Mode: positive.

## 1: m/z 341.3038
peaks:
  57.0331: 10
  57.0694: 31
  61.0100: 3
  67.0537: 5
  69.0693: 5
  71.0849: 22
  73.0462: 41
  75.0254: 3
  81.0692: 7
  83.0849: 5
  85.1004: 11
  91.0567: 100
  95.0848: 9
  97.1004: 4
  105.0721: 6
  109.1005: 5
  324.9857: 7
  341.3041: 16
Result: The ion is C21H41O3+. A better scan would help confirm this. Much of the strong signal is not assigned to this ion. Elutes at 11.3 min.

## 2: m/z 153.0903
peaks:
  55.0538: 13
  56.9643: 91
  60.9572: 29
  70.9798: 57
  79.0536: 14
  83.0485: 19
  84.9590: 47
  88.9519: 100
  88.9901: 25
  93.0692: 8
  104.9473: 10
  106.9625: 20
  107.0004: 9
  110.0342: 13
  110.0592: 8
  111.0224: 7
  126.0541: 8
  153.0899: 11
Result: Likely formula C9H12O2 ([M+H]+, ion C9H13O2+). Much of the strong signal is not assigned to this ion. Elutes at 11.4 min.

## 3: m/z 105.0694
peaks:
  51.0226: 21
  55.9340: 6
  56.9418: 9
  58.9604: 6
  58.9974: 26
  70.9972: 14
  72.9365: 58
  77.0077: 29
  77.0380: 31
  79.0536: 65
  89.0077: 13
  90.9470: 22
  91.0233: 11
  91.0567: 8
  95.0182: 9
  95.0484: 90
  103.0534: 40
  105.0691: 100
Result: Best ion formula, uncertain: C8H9+. Elutes at 11.4 min.

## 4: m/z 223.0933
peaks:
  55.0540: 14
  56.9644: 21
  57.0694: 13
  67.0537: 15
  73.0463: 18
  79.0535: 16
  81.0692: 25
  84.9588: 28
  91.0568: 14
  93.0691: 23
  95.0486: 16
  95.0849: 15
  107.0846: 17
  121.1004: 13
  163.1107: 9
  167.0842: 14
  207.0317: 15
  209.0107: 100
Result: Likely formula C10H16O4 ([M+Na]+, ion C10H16NaO4+). Much of the strong signal is not assigned to this ion. Elutes at 11.4 min.

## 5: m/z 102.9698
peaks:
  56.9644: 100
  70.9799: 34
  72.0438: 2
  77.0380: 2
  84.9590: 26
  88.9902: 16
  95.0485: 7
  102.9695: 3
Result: Reads as calcium adduct ion (CaCH3O3+). Confidence 0.91. Elutes at 11.3 min.

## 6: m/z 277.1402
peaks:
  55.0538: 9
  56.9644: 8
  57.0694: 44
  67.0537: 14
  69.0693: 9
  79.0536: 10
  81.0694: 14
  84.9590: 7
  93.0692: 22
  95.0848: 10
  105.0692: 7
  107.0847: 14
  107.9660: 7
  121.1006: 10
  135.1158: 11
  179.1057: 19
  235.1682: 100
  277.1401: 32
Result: Likely formula C14H22O4 ([M+Na]+, ion C14H22NaO4+). Confidence 0.83. Elutes at 11.4 min.
Peaks: 55.0538: C4H7+ | 57.0694: C4H9+ | 67.0537: C5H7+ | 69.0693: C5H9+ | 79.0536: C6H7+ (C8H15NaO4 lost) | 81.0694: C6H9+ (C8H13NaO4 lost) | 93.0692: C7H9+ (C7H13NaO4 lost) | 95.0848: C7H11+ (C7H11NaO4 lost) | 105.0692: C8H9+ (C6H13NaO4 lost) | 107.0847: C8H11+ (C6H11NaO4 lost) | 121.1006: C9H13+ (C5H9NaO4 lost) | 135.1158: C10H15+ (C4H7NaO4 lost) | 179.1057: C11H15O2+ (C3H7NaO2 lost) | 277.1401: C14H22NaO4+ precursor

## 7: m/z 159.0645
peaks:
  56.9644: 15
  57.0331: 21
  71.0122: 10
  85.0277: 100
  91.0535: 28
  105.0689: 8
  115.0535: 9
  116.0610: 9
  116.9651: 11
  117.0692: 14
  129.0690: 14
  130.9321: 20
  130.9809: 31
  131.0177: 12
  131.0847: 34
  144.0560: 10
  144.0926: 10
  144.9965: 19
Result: Likely formula C7H10O4 ([M+H]+, ion C7H11O4+). Elutes at 11.4 min.

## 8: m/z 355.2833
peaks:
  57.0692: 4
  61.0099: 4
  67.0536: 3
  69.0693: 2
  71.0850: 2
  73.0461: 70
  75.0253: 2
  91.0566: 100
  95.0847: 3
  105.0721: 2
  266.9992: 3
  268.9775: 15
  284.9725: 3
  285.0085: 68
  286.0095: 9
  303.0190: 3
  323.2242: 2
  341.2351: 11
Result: Likely siloxane background ion. Confidence 0.95. Elutes at 11.3 min.

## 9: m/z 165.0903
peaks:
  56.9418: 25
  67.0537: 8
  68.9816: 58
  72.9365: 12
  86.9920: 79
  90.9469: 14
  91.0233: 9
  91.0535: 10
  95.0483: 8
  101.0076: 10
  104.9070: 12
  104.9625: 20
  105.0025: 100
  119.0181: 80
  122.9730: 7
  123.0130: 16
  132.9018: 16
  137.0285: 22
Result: Best ion formula, uncertain: C10H13O2+. This spectrum alone may not be enough to confirm it. Much of the strong signal is not assigned to this ion. Elutes at 11.4 min.

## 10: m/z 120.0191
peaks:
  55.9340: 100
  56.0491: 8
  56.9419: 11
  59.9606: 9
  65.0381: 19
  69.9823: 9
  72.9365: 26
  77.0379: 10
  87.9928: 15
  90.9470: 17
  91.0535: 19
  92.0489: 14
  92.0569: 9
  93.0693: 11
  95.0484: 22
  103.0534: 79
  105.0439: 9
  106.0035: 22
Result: Precursor loses CH4O to 87.9928. By mass alone: 65.0381 C5H5+, 56.0491 C3H6N+. Formula: undetermined. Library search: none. Elutes at 11.3 min.

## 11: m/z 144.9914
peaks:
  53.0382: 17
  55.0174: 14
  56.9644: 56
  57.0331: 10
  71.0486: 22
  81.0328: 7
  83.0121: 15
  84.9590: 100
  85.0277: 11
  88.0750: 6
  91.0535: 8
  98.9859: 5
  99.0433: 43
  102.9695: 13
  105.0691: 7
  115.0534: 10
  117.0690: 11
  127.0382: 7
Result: By mass alone: 83.0121 C4H3O2+. Formula: undetermined. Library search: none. Elutes at 11.4 min.

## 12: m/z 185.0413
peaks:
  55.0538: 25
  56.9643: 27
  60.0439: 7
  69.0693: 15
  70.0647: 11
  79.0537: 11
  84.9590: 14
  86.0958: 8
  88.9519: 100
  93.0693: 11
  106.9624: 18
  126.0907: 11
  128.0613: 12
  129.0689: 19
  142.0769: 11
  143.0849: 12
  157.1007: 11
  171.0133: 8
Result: By mass alone: 55.0538 C4H7+. Formula: undetermined. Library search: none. Elutes at 11.4 min.

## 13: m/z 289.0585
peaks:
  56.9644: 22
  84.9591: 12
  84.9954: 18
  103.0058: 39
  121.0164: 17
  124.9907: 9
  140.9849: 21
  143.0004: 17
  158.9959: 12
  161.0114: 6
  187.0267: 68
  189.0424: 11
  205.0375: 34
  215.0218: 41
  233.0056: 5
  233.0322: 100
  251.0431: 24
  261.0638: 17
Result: Reads as calcium adduct ion (CaC11H16NO4Na+). Confidence 0.71. Elutes at 11.4 min.

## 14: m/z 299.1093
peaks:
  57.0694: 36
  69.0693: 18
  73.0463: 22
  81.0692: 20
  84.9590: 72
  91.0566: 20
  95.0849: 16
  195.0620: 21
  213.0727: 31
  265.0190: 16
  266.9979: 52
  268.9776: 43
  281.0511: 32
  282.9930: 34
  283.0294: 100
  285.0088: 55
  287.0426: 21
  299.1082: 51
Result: Best ion formula, uncertain: C12H20NaO7+. This spectrum alone may not be enough to confirm it. Elutes at 11.3 min.

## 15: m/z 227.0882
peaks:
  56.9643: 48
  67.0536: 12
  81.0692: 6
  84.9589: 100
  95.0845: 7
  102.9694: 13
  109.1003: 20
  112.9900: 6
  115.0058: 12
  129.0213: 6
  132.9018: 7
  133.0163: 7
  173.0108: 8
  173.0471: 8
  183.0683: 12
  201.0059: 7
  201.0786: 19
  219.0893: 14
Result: By mass alone: 95.0845 C7H11+, 81.0692 C6H9+, 67.0536 C5H7+. Formula: undetermined. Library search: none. Elutes at 11.4 min.

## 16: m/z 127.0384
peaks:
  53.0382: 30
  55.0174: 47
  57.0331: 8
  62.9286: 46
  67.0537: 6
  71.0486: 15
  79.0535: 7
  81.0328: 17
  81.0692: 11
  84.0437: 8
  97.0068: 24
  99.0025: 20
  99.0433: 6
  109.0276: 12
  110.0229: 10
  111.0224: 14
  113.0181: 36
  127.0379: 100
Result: The ion is C6H7O3+. A better scan would help confirm this. Elutes at 11.3 min.

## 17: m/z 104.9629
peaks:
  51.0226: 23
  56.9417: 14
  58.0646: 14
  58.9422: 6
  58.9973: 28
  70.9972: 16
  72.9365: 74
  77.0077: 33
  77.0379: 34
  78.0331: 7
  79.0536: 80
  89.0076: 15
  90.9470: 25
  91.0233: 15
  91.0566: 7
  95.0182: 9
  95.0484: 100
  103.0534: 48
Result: Precursor loses CH4O to 72.9365. Formula: undetermined. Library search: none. Elutes at 11.4 min.

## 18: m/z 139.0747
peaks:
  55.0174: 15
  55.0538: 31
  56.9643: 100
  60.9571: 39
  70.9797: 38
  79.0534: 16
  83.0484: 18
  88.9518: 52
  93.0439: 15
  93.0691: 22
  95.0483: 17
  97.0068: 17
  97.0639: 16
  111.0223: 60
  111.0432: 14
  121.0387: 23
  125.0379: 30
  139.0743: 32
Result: Best ion formula, uncertain: C8H11O2+. This spectrum alone may not be enough to confirm it. Much of the strong signal is not assigned to this ion. Elutes at 11.3 min.

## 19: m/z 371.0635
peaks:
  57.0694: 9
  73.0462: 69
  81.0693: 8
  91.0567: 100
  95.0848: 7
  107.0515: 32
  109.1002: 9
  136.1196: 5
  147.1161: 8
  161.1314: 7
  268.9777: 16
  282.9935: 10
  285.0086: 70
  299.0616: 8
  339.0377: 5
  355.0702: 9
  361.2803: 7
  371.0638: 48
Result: Likely siloxane background ion. Confidence 0.95. Elutes at 11.5 min.

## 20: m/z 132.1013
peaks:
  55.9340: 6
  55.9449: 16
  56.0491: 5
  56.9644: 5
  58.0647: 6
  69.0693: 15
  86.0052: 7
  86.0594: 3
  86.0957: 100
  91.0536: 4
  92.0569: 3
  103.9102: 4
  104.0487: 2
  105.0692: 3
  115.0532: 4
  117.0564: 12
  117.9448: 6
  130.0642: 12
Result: [M+H]+ of C6H13NO2; a weak lead is Isoleucine, CCC(C)C(N)C(=O)O or something close to it. Confidence 0.53. Elutes at 11.3 min.
Peaks: 56.0491: C3H6N+ (C3H8O2 lost) | 58.0647: C3H8N+ (C3H6O2 lost) | 69.0693: C5H9+ (CH5NO2 lost) | 86.0957: C5H12N+ (CH2O2 lost)
Ranked candidates for C6H13NO2 [M+H]+: Isoleucine, CCC(C)C(N)C(=O)O: 0.53 | Leucine, CC(C)CC(N)C(=O)O: 0.05 | not listed: 0.42

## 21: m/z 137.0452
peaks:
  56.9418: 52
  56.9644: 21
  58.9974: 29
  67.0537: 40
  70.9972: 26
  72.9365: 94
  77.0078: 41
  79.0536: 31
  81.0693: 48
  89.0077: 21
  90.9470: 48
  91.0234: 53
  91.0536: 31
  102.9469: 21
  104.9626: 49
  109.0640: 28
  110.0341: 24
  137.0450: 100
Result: The ion is C5H5N4O+. Much of the strong signal is not assigned to this ion. Elutes at 11.3 min.

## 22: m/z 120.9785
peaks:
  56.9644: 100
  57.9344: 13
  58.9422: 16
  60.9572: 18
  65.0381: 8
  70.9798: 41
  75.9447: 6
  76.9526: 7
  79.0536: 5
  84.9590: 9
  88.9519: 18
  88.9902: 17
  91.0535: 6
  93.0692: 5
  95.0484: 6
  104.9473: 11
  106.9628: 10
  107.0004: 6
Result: Likely inorganic or metal-containing ion. A better scan would help confirm this. Confidence 0.78. Elutes at 11.3 min.

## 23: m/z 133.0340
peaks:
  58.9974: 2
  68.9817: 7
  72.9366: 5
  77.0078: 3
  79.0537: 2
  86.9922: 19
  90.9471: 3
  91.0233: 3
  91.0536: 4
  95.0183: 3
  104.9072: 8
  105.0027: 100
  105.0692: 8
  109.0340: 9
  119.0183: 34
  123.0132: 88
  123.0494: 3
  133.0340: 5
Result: Reads as magnesium adduct ion (MgC3H9O4+). Confidence 0.97. Elutes at 11.4 min.

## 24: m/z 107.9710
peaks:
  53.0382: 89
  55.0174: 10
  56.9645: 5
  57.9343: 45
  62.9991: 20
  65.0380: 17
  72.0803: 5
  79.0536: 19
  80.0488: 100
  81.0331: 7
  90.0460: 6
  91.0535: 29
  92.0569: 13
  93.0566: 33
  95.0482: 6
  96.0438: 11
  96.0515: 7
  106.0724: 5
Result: Formula: undetermined. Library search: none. Elutes at 11.3 min.

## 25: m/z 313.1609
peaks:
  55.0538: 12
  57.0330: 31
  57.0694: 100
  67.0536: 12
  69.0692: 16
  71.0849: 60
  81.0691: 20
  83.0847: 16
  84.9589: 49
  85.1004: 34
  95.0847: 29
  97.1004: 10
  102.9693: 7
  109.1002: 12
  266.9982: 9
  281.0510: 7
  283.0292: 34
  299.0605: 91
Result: Best ion formula, uncertain: C14H26NaO6+. This spectrum alone may not be enough to confirm it. Confidence 0.59. Elutes at 11.3 min.
Peaks: 55.0538: C4H7+ | 57.0330: C3H5O+ | 57.0694: C4H9+ | 67.0536: C5H7+ | 69.0692: C5H9+ | 71.0849: C5H11+ | 81.0691: C6H9+ | 83.0847: C6H11+ | 85.1004: C6H13+ | 95.0847: C7H11+ | 97.1004: C7H13+ | 109.1002: C8H13+

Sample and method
Mass spectrometer: Orbitrap Fusion Lumos
Run type: blank
Method: C18 HSS T3, positive mode
Data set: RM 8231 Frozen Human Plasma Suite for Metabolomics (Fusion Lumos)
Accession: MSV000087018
